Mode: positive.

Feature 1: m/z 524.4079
524.407, 999 C27H59NO6P+ precursor
104.107, 857 C5H14NO+
184.073, 396 C5H15NO4P+
246.968, 179
125.000, 165 C2H6O4P+
86.097, 134 C5H12N+
522.356, 130
95.086, 96 C7H11+
244.971, 90
81.071, 86 C6H9+
119.085, 76 C9H11+
249.099, 64
208.993, 64
109.101, 61 C8H13+
Interpretation: A weak lead: LPC O-19:0, C27H58NO6P, [M+H]+. (p = 0.63). It comes off at 773 s.

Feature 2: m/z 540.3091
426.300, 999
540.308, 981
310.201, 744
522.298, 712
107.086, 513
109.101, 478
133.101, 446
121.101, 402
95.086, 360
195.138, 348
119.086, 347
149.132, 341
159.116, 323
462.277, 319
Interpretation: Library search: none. Candidate ion formulas, none certain: C28H47NO7P+ (score 0.56, explains 100%); C35H42NO4+ (score 0.30, explains 96%); C27H46N3O6S+ (score 0.08, explains 100%). Top candidate: [M+H]+ of C28H46NO7P. If C28H47NO7P+: peaks explained: 522.298 C28H45NO6P+, 462.277 C26H41NO4P+, 310.201 C17H28NO4+, 195.138 C12H19O2+, 159.116 C12H15+, 149.132 C11H17+, 133.101 C10H13+, 119.086 C9H11+, 109.101 C8H13+, 107.086 C8H11+, 95.086 C7H11+. Losses from the precursor: H2O to 522.298. It comes off at 775 s.

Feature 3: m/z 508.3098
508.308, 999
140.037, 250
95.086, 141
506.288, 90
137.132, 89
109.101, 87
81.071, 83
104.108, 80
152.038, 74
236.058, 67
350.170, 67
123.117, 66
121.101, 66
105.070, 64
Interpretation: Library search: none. No formula scored well. Fragments with one fitting formula: 109.101 C8H13+, 105.070 C8H9+, 104.108 C5H14NO+, 95.086 C7H11+, 81.071 C6H9+. It comes off at 777 s.

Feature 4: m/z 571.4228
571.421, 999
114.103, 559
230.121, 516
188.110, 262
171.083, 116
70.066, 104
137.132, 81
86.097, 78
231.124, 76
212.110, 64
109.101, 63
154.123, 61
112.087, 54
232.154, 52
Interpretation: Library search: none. No formula scored well. Fragments with one fitting formula: 109.101 C8H13+, 86.097 C5H12N+, 70.066 C4H8N+. It comes off at 779 s.

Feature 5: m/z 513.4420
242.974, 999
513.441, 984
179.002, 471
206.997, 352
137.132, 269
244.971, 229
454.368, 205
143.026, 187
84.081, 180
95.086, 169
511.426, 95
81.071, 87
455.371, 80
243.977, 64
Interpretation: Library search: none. No formula scored well. Losses from the precursor: C3H9N to 454.368. Fragments with one fitting formula: 95.086 C7H11+, 84.081 C5H10N+, 81.071 C6H9+. It comes off at 779 s.

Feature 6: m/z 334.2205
316.209, 999 C20H30NS+ loss of H2O
317.213, 219
138.037, 183 C7H8NS+ loss of C13H24O
232.115, 139 C14H18NS+ loss of C6H14O
107.086, 136 C8H11+
124.022, 93 C6H6NS+
121.101, 79
166.069, 78 C9H12NS+ loss of C11H20O
109.101, 73 C8H13+
95.086, 68 C7H11+
163.148, 62 C12H19+ loss of C8H13NOS
135.117, 56
81.071, 55 C6H9+
125.029, 54
Interpretation: Tentative composition C20H32NOS+. (p = 0.68). It comes off at 779 s.

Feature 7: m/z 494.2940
494.293, 999 C27H44NO5S+ precursor
492.404, 412
95.086, 160 C7H11+
121.101, 141
109.102, 134 C8H13+
107.086, 125 C8H11+
204.032, 123 C7H10NO4S+
492.361, 121
119.085, 112 C9H11+
149.132, 102 C11H17+
182.153, 96 C11H20NO+
133.101, 94 C10H13+
372.326, 93 C25H42NO+ loss of C2H2O4S
476.283, 93 C27H42NO4S+ loss of H2O
Interpretation: Tentative composition C27H44NO5S+. (p = 0.84). It comes off at 780 s.

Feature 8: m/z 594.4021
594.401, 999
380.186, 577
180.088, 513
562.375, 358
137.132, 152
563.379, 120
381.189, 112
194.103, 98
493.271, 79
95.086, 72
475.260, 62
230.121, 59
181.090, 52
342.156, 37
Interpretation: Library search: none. No formula scored well. Losses from the precursor: CH4O to 562.375. Fragments with one fitting formula: 95.086 C7H11+. It comes off at 781 s.

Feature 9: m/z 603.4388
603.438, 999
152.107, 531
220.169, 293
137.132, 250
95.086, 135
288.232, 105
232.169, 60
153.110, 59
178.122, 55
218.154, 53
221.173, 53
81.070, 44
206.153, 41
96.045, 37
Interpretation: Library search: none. Candidate ion formulas, none certain: C35H59N2O6+ (score 0.12, explains 92%). Fragments with one fitting formula: 96.045 C5H6NO+, 95.086 C7H11+, 81.070 C6H9+. It comes off at 781 s.

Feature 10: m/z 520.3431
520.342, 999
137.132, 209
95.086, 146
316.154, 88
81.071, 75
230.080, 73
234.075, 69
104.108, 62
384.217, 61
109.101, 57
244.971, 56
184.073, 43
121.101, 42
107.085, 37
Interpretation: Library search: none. No formula scored well. Fragments with one fitting formula: 109.101 C8H13+, 107.085 C8H11+, 104.108 C5H14NO+, 95.086 C7H11+, 81.071 C6H9+. It comes off at 785 s.

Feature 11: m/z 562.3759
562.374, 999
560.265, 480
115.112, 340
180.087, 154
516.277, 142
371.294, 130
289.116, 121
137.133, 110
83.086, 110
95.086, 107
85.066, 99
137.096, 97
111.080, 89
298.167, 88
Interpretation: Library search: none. No formula scored well. Fragments with one fitting formula: 95.086 C7H11+, 85.066 C5H9O+, 83.086 C6H11+. It comes off at 788 s.

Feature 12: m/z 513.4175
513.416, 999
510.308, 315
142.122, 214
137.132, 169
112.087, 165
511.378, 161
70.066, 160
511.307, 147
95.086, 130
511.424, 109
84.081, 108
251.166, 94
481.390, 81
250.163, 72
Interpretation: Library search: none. No formula scored well. Losses from the precursor: CH4O to 481.390. Fragments with one fitting formula: 95.086 C7H11+, 84.081 C5H10N+, 70.066 C4H8N+. It comes off at 789 s.

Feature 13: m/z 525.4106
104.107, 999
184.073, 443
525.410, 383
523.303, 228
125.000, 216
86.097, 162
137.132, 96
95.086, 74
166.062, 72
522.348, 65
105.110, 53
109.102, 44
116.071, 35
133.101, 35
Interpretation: Tentative composition C27H59NO6P+. The selected precursor is its M+1 isotope peak. (p = 0.53). It comes off at 789 s.

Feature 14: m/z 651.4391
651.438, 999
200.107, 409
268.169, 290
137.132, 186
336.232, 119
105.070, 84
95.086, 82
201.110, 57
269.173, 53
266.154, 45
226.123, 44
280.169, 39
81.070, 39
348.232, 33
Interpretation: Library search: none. No formula scored well. Fragments with one fitting formula: 105.070 C8H9+, 95.086 C7H11+, 81.070 C6H9+. It comes off at 791 s.

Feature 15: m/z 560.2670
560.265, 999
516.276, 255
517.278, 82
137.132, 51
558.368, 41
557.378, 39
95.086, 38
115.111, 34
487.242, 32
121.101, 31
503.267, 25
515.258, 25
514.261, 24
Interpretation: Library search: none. No formula scored well. Losses from the precursor: CO2 to 516.276. Fragments with one fitting formula: 95.086 C7H11+. It comes off at 791 s.

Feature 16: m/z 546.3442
546.342, 999 C31H48NO7+ precursor
137.132, 455
95.086, 349 C7H11+
544.374, 277
81.070, 179 C6H9+
109.101, 123 C8H13+
533.280, 120
121.102, 107
107.086, 96 C8H11+
149.132, 90 C11H17+
119.086, 89 C9H11+
132.065, 88 C5H10NO3+
123.117, 86
178.071, 83 C6H12NO5+
Interpretation: Tentative composition C31H48NO7+. This scan alone may not settle the call. (p = 0.69). It comes off at 791 s.
Possible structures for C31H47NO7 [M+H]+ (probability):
  COC1CC2C3(C)CCC4C(C)(C)CCCC4(C)C3CC(OC(C)=O)C2(C)C2=C1C(=O)N(CC(=O)O)C2OC: 25%
  something else: 75%

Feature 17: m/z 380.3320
380.331, 999 C27H42N+ precursor
107.073, 403
95.086, 127 C7H11+
244.206, 124 C17H26N+ loss of C10H16
137.133, 101
106.066, 79 C7H8N+
81.070, 73 C6H9+
108.077, 42
133.101, 41 C10H13+
109.101, 39 C8H13+
123.116, 38
145.101, 33 C11H13+
Interpretation: Ion C27H42N+, likely [M+H]+ of C27H41N; structure open. (p = 0.74). It comes off at 795 s.

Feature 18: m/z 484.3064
134.096, 999 C9H12N+
180.102, 734 C10H14NO2+
484.306, 364 C29H42NO5+ precursor
424.285, 231 C27H38NO3+ loss of C2H4O2
119.086, 139 C9H11+
95.086, 118 C7H11+
133.101, 99 C10H13+
154.068, 99
466.297, 95 C29H40NO4+ loss of H2O
105.070, 95 C8H9+
109.102, 88 C8H13+
135.100, 87
107.050, 83 C7H7O+
135.116, 80
Interpretation: Ion C29H42NO5+, likely [M+H]+ of C29H41NO5; structure open. (p = 0.85). It comes off at 796 s.

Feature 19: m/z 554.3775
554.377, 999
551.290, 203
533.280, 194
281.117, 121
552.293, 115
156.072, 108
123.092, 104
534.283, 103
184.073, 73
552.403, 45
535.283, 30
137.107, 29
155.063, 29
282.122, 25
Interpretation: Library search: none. No formula scored well. Fragments with one fitting formula: 137.107 C8H13N2+, 123.092 C7H11N2+. It comes off at 796 s.

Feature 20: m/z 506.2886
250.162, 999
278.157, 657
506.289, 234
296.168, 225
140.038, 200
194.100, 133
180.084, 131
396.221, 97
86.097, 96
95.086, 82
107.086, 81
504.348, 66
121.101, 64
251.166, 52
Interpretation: Ion formula C29H41NNaO5+; adduct and structure open. This ion alone may not settle the call. Much of the strong signal is not assigned to this ion. It comes off at 798 s.

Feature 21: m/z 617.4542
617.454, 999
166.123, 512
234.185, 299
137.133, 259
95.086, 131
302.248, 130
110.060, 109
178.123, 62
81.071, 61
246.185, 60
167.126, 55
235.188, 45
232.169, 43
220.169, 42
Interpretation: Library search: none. Candidate ion formulas, none certain: C36H61N2O6+ (score 0.11, explains 93%). Fragments with one fitting formula: 95.086 C7H11+, 81.071 C6H9+. It comes off at 801 s.

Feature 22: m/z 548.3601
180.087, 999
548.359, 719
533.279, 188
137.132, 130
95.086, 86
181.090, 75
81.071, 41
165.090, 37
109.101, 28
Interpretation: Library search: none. Candidate ion formulas, none certain: C28H54NO7S+ (score 0.17, explains 76%). Fragments with one fitting formula: 95.086 C7H11+. It comes off at 809 s.

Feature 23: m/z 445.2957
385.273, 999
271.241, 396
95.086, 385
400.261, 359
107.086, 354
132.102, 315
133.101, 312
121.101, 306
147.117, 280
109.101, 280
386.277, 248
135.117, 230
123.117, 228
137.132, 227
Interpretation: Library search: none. No formula scored well. Losses from the precursor: C2H4O2 to 385.273. Fragments with one fitting formula: 147.117 C11H15+, 133.101 C10H13+, 109.101 C8H13+, 107.086 C8H11+, 95.086 C7H11+. It comes off at 810 s.

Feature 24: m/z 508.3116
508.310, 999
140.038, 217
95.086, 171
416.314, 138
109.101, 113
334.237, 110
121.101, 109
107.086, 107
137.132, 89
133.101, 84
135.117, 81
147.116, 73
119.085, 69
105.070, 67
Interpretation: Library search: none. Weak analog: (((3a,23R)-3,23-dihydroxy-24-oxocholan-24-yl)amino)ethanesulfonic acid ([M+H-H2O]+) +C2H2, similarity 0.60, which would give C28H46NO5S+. Candidate ion formulas, none certain: C28H46NO5S+ (score 0.19, explains 100%). Fragments with one fitting formula: 133.101 C10H13+, 119.085 C9H11+, 109.101 C8H13+, 107.086 C8H11+, 105.070 C8H9+, 95.086 C7H11+. It comes off at 811 s.

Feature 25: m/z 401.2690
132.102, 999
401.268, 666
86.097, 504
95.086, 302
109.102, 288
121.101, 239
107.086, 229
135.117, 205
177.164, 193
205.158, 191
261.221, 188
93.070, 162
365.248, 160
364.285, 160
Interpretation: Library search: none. No formula scored well. Losses from the precursor: 2 H2O to 365.248. Fragments with one fitting formula: 109.102 C8H13+, 107.086 C8H11+, 95.086 C7H11+, 93.070 C7H9+, 86.097 C5H12N+. It comes off at 813 s.

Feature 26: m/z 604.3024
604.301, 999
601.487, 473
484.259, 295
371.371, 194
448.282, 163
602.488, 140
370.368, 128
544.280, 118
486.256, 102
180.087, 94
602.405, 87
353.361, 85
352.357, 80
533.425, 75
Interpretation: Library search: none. No formula scored well. Losses from the precursor: C2H4O2 to 544.280. It comes off at 819 s.

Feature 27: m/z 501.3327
501.331, 999 C29H45N2O5+ precursor
95.086, 264 C7H11+
137.132, 228
133.061, 170 C4H9N2O3+
81.071, 115 C6H9+
483.320, 110 C29H43N2O4+ loss of H2O
109.101, 109 C8H13+
380.294, 103 C26H38NO+ loss of C3H7NO4
123.117, 102
121.101, 97
107.086, 95 C8H11+
176.107, 81 C11H14NO+
119.086, 81 C9H11+
105.070, 74 C8H9+
Interpretation: Ion C29H45N2O5+, likely [M+H]+ of C29H44N2O5; structure open. (p = 0.84). It comes off at 820 s.

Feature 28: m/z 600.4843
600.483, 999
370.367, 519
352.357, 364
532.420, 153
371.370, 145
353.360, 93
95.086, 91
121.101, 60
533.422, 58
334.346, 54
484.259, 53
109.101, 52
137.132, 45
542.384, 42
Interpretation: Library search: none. Candidate ion formulas, none certain: C34H66NO7+ (score 0.49, explains 80%). Losses from the precursor: C5H8 to 532.420. Fragments with one fitting formula: 109.101 C8H13+, 95.086 C7H11+. It comes off at 820 s.

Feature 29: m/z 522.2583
477.265, 999
522.257, 477 C29H41KNO5+ precursor
503.243, 397
478.269, 359
448.226, 256 C26H35KNO3+ loss of C3H6O2
520.342, 144
504.248, 127
449.229, 87
462.242, 66 C27H37KNO3+ loss of C2H4O2
95.086, 59 C7H11+
137.132, 58
479.270, 55
81.070, 51 C6H9+
109.102, 43 C8H13+
Interpretation: Tentative composition C29H41KNO5+. This ion alone may not settle the call. (p = 0.51). It comes off at 821 s.

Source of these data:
Sample origin: Tethya (sponge)
Preparation in this study: Freeze-dried sponge tissue extracted in dichloromethane-methanol 1:1, resuspended in methanol; C18 reversed-phase UPLC, Bruker ImpactII Qq-TOF, positive ESI, data-dependent MS/MS.
Extract: dichloromethane-methanol (1:1)
Material: frozen sponge tissue
Setting: Solomon Islands
Method: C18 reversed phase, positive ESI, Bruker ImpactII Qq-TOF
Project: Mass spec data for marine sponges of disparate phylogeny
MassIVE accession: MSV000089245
